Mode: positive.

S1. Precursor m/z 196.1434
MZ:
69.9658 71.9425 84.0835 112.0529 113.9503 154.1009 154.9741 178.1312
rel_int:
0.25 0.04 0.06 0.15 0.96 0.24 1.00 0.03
Tentative composition C10H18N3O+. This ion alone may not settle the call. Some main peaks are unassigned, so the spectrum may be mixed. Retention time: 167 s.

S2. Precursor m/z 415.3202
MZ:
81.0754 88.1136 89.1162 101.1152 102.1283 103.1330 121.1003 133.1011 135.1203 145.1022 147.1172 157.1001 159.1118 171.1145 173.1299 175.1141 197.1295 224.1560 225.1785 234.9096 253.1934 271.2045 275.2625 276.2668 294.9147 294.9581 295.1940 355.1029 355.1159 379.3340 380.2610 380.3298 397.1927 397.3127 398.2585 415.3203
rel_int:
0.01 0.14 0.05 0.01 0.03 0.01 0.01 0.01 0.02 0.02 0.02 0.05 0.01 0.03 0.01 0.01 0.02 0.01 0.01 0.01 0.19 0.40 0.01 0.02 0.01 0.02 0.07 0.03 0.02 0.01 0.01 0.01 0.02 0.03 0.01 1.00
Ion C27H43O3+, likely [M+H]+ of C27H42O3; structure open. Retention time: 178 s.
Possible structures for C27H42O3 [M+H]+ (probability): diosgenin, CC1CCC2(OC1)OC1CC3C4CC=C5CC(O)CCC5(C)C4CCC3(C)C1C2C: 0.30; Pseudodiosgenin, CC1=C(CCC(C)CO)OC2CC3C4CC=C5CC(O)CCC5(C)C4CCC3(C)C12: 0.12; something else: 0.58
Peaks: m/z 145.1022 C11H13+; m/z 147.1172 C11H15+; m/z 157.1001 C12H13+; m/z 253.1934 C19H25+; m/z 271.2045 C19H27O+; m/z 397.3127 C27H41O2+ (H2O lost); m/z 415.3203 C27H43O3+ precursor

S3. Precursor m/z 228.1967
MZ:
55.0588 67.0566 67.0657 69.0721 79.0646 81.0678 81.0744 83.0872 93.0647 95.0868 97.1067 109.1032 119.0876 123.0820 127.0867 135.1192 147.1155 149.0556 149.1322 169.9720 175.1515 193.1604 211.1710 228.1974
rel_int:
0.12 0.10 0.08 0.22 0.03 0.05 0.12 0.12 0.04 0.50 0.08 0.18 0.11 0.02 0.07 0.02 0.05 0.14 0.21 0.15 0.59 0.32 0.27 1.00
The ion is C13H26NO2+. A better scan would help confirm this. Retention time: 180 s.

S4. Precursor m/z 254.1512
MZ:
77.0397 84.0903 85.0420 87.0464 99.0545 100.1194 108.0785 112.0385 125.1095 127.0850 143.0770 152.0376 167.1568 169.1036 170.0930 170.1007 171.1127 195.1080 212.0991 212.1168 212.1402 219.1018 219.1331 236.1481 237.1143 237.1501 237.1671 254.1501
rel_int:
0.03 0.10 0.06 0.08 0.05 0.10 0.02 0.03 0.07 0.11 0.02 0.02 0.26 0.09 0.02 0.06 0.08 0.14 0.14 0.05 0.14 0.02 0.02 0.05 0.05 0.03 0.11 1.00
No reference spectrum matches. No confident formula. Precursor loses C5H7NO3 to 125.1095. Fragments with one fitting formula: 77.0397 C6H5+. Retention time: 217 s.

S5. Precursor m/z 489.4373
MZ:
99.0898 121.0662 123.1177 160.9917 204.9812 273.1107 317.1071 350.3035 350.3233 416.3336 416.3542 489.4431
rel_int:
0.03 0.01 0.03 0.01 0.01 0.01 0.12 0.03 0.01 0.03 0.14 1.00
Tentative composition C31H57N2O2+. Retention time: 271 s.
Peaks: m/z 123.1177 C9H15+; m/z 350.3035 C22H40NO2+; m/z 416.3542 C27H46NO2+ (C4H11N lost); m/z 489.4431 C31H57N2O2+ precursor

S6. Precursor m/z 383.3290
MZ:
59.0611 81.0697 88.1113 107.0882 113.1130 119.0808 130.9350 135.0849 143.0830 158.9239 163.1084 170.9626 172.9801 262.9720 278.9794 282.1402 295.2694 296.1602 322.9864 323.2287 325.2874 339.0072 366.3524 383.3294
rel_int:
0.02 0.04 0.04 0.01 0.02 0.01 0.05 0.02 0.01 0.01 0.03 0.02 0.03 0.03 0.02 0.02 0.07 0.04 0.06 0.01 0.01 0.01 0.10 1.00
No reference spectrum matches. No confident formula. Fragments with one fitting formula: 119.0808 C4H11N2O2+, 88.1113 C5H14N+, 81.0697 C6H9+, 59.0611 C2H7N2+. Retention time: 278 s.

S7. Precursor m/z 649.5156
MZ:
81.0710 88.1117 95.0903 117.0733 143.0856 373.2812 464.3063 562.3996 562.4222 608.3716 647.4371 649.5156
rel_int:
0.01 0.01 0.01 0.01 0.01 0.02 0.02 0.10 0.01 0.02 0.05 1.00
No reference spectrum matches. No confident formula. Fragments with one fitting formula: 143.0856 C11H11+, 88.1117 C5H14N+, 81.0710 C6H9+. Retention time: 307 s.

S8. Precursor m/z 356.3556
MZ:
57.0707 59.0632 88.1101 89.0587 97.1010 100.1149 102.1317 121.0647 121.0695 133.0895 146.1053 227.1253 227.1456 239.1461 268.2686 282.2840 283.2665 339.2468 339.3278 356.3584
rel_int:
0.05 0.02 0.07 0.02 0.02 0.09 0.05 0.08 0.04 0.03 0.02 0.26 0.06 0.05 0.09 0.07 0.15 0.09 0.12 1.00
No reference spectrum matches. No confident formula. Fragments with one fitting formula: 97.1010 C7H13+, 89.0587 C4H9O2+, 57.0707 C4H9+. Retention time: 309 s.

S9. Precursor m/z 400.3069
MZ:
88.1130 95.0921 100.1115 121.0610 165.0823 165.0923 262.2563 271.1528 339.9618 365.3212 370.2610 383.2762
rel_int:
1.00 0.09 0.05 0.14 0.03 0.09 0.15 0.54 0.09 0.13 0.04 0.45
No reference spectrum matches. Formula candidates: C22H42NO5+ (score 0.14, explains 43%). Fragments with one fitting formula: 88.1130 C5H14N+. Retention time: 309 s.

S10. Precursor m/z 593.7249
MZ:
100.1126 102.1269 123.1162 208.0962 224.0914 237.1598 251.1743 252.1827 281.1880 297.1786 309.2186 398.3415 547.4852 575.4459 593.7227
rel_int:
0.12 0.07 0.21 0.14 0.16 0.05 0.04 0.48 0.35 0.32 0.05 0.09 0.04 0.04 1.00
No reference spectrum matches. No confident formula. Fragments with one fitting formula: 102.1269 C6H16N+, 100.1126 C6H14N+. Retention time: 324 s.

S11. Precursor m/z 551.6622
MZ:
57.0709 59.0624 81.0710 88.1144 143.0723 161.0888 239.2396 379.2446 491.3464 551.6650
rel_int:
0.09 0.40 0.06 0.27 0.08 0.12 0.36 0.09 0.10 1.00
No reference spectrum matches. No confident formula. Fragments with one fitting formula: 81.0710 C6H9+, 57.0709 C4H9+. Retention time: 325 s.

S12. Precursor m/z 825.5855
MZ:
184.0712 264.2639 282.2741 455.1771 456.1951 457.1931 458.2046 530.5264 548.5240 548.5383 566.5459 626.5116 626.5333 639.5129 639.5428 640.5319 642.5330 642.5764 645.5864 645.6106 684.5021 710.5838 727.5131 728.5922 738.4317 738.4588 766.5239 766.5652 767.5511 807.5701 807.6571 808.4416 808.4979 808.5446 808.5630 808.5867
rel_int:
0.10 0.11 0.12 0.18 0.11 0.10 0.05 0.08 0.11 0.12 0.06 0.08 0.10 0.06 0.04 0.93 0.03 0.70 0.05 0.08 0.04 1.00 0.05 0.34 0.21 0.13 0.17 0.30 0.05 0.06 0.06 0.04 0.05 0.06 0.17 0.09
Likely the lipid SHexCer 36:1;O2 (C42H81NO11S, [M+NH4]+). Retention time: 331 s.
Peaks: m/z 458.2046 C18H36NO10S+; m/z 530.5264 C36H68NO+; m/z 548.5240 C36H70NS+; m/z 548.5383 C36H70NO2+; m/z 639.5129 C33H71N2O9+; m/z 645.5864 C39H81O4S+; m/z 645.6106 C38H81N2O5+; m/z 710.5838 C41H78N2O7+•; m/z 807.5701 C42H83N2O10S+ (H2O lost); m/z 808.5630 C42H82NO11S+ (NH3 lost)

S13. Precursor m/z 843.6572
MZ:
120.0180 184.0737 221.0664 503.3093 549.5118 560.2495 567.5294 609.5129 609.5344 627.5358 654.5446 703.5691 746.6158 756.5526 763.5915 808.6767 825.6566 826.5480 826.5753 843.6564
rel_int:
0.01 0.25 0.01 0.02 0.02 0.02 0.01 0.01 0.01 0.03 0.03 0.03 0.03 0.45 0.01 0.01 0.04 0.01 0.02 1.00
Ion C47H92N2O8P+, likely [M+NH4]+ of C47H88NO8P; structure open. Retention time: 349 s.
Peaks: m/z 184.0737 C5H15NO4P+; m/z 654.5446 C35H77NO7P+; m/z 756.5526 C42H79NO8P+ (C5H13N lost); m/z 843.6564 C47H92N2O8P+ precursor

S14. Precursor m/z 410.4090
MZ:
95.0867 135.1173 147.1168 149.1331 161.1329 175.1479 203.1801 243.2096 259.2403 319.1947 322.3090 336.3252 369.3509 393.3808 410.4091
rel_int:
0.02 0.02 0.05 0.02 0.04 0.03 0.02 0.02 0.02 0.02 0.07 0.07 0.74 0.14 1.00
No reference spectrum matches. No confident formula. Fragments with one fitting formula: 161.1329 C12H17+, 147.1168 C11H15+. Retention time: 358 s.

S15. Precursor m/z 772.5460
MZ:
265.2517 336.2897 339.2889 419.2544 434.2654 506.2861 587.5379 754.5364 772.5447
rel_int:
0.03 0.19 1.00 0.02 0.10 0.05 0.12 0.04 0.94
Tentatively the lipid PS O-36:3 (C42H78NO9P, [M+H]+). Retention time: 359 s.
Peaks: m/z 336.2897 C21H38NO2+; m/z 339.2889 C21H39O3+; m/z 434.2654 C21H41NO6P+; m/z 506.2861 C24H45NO8P+; m/z 587.5379 C39H71O3+; m/z 772.5447 C42H79NO9P+ precursor

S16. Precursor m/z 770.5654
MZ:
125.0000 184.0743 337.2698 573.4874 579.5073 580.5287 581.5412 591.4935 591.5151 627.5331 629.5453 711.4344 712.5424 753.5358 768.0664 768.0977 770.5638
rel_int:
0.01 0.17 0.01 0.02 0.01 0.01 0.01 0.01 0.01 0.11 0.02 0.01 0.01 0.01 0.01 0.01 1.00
Tentative composition C41H82NNaO8P+. This ion alone may not settle the call. Retention time: 364 s.
Peaks: m/z 573.4874 C35H66NaO4+; m/z 629.5453 C39H74NaO4+; m/z 753.5358 C41H79NaO8P+ (NH3 lost); m/z 770.5638 C41H82NNaO8P+ precursor

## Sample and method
Source: Mus musculus
Study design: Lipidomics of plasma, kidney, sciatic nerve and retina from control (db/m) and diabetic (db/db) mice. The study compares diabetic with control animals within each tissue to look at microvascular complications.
Health: control
Material: sciatic nerve
Genotype: db/m
Enos background: +/+
Dataset: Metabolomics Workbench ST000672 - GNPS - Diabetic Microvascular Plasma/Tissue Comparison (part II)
